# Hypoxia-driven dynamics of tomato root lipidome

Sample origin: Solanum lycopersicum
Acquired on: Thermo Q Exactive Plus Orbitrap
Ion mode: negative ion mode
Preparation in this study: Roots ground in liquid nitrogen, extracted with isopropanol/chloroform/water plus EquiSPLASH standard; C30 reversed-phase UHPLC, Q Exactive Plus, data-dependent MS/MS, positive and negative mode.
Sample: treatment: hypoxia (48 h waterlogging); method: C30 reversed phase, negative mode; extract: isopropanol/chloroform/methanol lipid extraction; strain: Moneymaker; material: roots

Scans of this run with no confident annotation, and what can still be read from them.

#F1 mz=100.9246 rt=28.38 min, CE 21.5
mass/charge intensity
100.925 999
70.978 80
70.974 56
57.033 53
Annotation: Likely inorganic or metal-containing ion. Confidence 0.80. The spectrum may be mixed.

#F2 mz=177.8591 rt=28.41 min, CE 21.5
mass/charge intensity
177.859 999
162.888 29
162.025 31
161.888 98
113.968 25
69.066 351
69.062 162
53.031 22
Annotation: Likely inorganic or metal-containing ion. A better scan would help confirm this. Confidence 0.78.

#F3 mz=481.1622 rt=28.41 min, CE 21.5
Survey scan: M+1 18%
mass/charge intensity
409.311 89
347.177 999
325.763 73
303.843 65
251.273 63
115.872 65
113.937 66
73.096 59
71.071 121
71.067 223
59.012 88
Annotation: Ranked ion formulas (unconfirmed): C25H25N2O8-, score 0.11. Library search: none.

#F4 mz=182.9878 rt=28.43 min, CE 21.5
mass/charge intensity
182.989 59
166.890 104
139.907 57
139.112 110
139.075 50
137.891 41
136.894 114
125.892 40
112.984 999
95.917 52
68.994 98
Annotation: Likely inorganic or metal-containing ion. Confidence 0.80. The spectrum may be mixed.

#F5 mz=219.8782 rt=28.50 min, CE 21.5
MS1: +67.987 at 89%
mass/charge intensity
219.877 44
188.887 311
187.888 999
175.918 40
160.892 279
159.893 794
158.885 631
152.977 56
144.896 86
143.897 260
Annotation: Likely inorganic or metal-containing ion. Confidence 0.80.

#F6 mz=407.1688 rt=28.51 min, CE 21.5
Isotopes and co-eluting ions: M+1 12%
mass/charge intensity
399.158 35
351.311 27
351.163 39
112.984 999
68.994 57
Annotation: Ion formula C19H26F3O6-; adduct and structure open. Another ion of the same compound would help confirm this.

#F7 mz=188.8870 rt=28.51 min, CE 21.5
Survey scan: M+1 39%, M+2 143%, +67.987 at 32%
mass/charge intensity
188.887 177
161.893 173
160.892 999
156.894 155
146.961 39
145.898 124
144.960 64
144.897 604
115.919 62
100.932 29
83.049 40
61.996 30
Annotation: Likely inorganic or metal-containing ion. Confidence 0.80.

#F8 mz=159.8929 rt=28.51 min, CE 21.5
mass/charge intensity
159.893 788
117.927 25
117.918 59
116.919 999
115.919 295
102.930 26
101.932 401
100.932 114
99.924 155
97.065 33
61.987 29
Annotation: Likely inorganic or metal-containing ion. Confidence 0.80. The spectrum may be mixed.

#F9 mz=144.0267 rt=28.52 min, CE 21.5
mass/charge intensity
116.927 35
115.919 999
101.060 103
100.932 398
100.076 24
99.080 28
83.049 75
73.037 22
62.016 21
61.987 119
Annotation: Likely inorganic or metal-containing ion. Confidence 0.80. The spectrum may be mixed.

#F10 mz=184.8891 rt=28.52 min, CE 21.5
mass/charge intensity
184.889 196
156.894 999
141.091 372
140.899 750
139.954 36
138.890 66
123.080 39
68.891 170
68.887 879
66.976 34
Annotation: Losses from the precursor: CO to 156.894, CO2 to 140.899. No formula scored well. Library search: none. The spectrum may be mixed.

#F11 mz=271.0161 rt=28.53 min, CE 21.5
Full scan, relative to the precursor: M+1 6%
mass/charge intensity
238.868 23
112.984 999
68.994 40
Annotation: Likely inorganic or metal-containing ion. Confidence 0.80.

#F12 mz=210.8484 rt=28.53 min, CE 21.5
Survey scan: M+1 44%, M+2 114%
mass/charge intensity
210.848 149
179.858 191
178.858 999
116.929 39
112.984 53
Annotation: Likely inorganic or metal-containing ion. Confidence 0.80.

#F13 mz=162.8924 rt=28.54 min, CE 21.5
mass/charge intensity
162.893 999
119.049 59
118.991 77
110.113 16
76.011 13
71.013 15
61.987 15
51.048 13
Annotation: Likely inorganic or metal-containing ion. A better scan would help confirm this. Confidence 0.78.

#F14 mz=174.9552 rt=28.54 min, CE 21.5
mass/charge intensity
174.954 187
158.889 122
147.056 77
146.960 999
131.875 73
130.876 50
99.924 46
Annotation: Likely inorganic or metal-containing ion. Confidence 0.80. The spectrum may be mixed.

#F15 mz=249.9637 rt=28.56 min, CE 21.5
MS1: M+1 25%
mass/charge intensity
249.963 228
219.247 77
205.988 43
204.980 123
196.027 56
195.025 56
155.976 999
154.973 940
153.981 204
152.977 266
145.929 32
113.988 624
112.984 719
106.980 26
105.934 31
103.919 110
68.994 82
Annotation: Likely inorganic or metal-containing ion. Confidence 0.80.

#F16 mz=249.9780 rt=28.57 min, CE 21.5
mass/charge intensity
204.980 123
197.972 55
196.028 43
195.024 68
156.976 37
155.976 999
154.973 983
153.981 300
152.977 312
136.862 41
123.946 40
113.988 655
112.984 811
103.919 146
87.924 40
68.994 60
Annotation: Likely inorganic or metal-containing ion. Confidence 0.80. The spectrum may be mixed.

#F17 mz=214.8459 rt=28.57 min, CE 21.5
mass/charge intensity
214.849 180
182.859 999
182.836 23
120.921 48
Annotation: Likely inorganic or metal-containing ion. Confidence 0.80. The spectrum may be mixed.

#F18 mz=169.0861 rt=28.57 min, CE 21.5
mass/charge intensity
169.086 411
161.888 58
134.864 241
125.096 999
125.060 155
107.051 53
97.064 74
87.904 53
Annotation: Losses from the precursor: CO2 to 125.096. No formula scored well. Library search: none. The spectrum may be mixed.

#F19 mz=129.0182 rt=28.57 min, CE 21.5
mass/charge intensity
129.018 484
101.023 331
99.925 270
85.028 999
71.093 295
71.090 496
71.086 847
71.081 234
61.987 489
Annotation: Losses from the precursor: CO to 101.023, CO2 to 85.028. No formula scored well. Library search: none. The spectrum may be mixed.

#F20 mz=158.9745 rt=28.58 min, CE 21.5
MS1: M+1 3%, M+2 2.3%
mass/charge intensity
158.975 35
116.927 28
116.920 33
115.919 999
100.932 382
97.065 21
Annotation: Likely inorganic or metal-containing ion. Confidence 0.80.

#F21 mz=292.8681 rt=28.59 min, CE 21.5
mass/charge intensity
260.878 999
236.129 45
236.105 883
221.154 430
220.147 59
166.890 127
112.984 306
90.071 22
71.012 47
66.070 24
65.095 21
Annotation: Likely inorganic or metal-containing ion. A better scan would help confirm this. Confidence 0.78. The spectrum may be mixed.

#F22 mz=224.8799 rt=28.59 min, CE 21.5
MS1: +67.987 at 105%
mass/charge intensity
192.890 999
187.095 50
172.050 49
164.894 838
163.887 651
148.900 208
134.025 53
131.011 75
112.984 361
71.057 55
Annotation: Likely inorganic or metal-containing ion. Confidence 0.80.

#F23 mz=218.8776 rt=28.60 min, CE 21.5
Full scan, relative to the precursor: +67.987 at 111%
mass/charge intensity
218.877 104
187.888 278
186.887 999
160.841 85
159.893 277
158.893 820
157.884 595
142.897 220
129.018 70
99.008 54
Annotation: Likely inorganic or metal-containing ion. Confidence 0.80.

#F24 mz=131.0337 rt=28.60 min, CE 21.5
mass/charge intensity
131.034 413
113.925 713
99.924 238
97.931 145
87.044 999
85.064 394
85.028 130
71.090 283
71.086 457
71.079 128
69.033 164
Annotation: Losses from the precursor: CO2 to 87.044. No formula scored well. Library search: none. The spectrum may be mixed.

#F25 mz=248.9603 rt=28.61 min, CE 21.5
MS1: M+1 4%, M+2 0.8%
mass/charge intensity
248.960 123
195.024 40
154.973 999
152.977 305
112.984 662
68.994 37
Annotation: Likely inorganic or metal-containing ion. Confidence 0.80.
